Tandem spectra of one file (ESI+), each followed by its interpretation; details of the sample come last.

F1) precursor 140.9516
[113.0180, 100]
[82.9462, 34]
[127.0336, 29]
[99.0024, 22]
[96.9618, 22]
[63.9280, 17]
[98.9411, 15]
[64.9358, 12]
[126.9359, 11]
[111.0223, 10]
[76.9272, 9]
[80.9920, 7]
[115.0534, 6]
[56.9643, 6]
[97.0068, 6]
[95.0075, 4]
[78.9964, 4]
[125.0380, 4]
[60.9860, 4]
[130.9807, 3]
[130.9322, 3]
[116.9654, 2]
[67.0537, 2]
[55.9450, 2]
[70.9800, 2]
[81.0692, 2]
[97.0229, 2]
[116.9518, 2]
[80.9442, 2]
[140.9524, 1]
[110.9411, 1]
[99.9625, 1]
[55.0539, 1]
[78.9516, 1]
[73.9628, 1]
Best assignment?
Precursor loses C2H2O to 98.9411, CO2 to 96.9618. No formula scored well. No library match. RT 1045 s.

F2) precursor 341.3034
[57.0693, 100] "C4H9+"
[71.0847, 59] "C5H11+"
[341.3032, 50] "C21H41O3+ precursor"
[95.0845, 34] "C7H11+"
[85.1003, 34] "C6H13+"
[57.0329, 32] "C3H5O+"
[91.0564, 32]
[56.9642, 27]
[73.0460, 25]
[81.0690, 22] "C6H9+"
[69.0691, 16] "C5H9+"
[83.0847, 15] "C6H11+"
[109.1001, 13] "C8H13+"
[67.0536, 13] "C5H7+"
[97.1001, 13] "C7H13+"
[55.0536, 10] "C4H7+"
[327.2187, 7]
[327.1817, 6]
[211.0617, 5]
[137.1309, 5] "C10H17+"
[123.1154, 5] "C9H15+"
[241.0738, 4]
[79.0536, 4]
[280.9548, 4]
[234.2735, 3]
[251.0942, 3]
[94.8710, 3]
Annotation?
Probably MG 18:0, C21H42O4, as [M+H-H2O]+. Confidence 0.79. RT 1046 s.

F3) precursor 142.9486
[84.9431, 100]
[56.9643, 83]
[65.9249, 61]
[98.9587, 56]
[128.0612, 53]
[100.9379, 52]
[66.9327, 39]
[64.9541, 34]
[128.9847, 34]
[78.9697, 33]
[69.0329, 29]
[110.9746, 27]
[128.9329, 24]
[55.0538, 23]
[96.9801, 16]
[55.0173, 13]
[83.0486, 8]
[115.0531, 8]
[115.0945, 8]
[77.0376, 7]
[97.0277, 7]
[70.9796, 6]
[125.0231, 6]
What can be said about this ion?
Precursor loses C2H2O to 100.9379, CO2 to 98.9587. No formula scored well. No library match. RT 1046 s.

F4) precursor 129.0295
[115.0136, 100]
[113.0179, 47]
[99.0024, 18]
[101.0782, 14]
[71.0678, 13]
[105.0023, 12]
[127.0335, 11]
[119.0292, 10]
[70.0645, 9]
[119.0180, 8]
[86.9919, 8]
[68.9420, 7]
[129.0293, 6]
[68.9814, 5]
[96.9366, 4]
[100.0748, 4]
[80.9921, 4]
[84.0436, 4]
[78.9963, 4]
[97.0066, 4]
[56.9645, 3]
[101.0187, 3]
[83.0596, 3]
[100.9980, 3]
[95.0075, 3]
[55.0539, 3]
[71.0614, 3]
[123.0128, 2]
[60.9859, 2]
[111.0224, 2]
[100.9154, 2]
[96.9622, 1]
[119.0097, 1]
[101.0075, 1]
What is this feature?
Reads as magnesium adduct ion (MgC6H5N2+). Confidence 0.91. RT 1047 s.

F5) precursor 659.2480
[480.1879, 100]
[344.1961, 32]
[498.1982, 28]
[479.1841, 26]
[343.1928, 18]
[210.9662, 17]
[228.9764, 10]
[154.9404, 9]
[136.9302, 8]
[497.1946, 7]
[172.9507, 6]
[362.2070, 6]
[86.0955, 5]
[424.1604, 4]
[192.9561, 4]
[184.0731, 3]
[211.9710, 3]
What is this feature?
Precursor loses C6H12O6 to 479.1841. Small ions: 86.0955 C5H12N+. No formula scored well. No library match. RT 1049 s.

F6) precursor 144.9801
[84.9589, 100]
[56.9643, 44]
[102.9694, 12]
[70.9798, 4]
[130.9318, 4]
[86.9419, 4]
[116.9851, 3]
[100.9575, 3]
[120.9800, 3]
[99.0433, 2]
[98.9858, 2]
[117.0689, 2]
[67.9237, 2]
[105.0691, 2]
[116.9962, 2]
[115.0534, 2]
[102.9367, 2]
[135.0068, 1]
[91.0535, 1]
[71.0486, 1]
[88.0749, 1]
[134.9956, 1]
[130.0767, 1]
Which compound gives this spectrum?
Likely inorganic or metal-containing ion. Confidence 0.80. RT 1051 s.

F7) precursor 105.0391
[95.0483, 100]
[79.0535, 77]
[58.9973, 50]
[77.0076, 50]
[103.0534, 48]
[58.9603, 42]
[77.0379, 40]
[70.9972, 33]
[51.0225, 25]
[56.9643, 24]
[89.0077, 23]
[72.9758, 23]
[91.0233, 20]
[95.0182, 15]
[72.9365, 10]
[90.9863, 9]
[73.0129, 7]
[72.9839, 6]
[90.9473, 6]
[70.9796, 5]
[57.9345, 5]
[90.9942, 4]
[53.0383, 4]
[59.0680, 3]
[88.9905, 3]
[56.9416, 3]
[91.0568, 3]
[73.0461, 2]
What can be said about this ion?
Precursor loses C2H4 to 77.0076, C2H6O to 58.9973. No formula scored well. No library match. RT 1052 s.

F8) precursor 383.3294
[383.3296, 100] "C27H43O+ precursor"
[81.0691, 31] "C6H9+"
[95.0846, 14] "C7H11+"
[57.0693, 13] "C4H9+"
[109.1002, 6] "C8H13+"
[247.2418, 6]
[157.1000, 6] "C12H13+"
[71.0847, 6] "C5H11+"
[83.0848, 6] "C6H11+"
[69.0692, 5] "C5H9+"
[107.0844, 5] "C8H11+"
[93.0691, 5] "C7H9+"
[107.0480, 5] "C7H7O+"
[327.0782, 5]
[123.1157, 5] "C9H15+"
[175.1107, 5] "C12H15O+"
[135.1162, 4] "C10H15+"
[159.1158, 4] "C12H15+"
[365.3191, 4]
[121.1005, 4] "C9H13+"
[319.1941, 4]
[67.0539, 3] "C5H7+"
[97.1006, 3] "C7H13+"
[149.1317, 3] "C11H17+"
[147.1157, 3] "C11H15+"
[105.0690, 3] "C8H9+"
[161.0960, 3]
[55.0538, 3] "C4H7+"
[111.1160, 3] "C8H15+"
[173.1318, 3] "C13H17+"
[163.1471, 2] "C12H19+"
[133.0999, 2] "C10H13+"
[120.0802, 2]
[149.0949, 2] "C10H13O+"
[171.1165, 2] "C13H15+"
[109.0639, 2] "C7H9O+"
What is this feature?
Tentatively 3,5-cholestadien-7-one, CC(C)CCCC(C)C1CCC2C3C(=O)C=C4C=CCCC4(C)C3CCC12C or a related isomer (C27H42O, [M+H]+). Likely class: Steroids and steroid derivatives. Confidence 0.51. RT 1052 s.
Possible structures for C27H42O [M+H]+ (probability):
- 3,5-cholestadien-7-one, CC(C)CCCC(C)C1CCC2C3C(=O)C=C4C=CCCC4(C)C3CCC12C (0.41)
- CC(C)CCCC(C)C1CCC2C3=CC=C4CC(=O)CCC4(C)C3CCC21C (0.20)
- CC(C)CCCC(C)C1CCC2C3=CC(=O)C4CC=CCC4(C)C3CCC21C (0.06)
- something else (0.33)

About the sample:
Source: Homo sapiens
Mass spectrometer: Orbitrap Fusion Lumos
Preparation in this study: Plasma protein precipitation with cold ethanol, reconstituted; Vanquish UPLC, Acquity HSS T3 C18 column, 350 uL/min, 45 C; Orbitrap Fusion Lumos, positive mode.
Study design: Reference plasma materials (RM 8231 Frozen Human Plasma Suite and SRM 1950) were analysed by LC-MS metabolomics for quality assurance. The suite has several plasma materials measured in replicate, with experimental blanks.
Group: suite 2 material B
Extract: cold ethanol protein precipitation
Method: C18 HSS T3, positive mode
Material: plasma (NIST RM 8231 suite)
Dataset: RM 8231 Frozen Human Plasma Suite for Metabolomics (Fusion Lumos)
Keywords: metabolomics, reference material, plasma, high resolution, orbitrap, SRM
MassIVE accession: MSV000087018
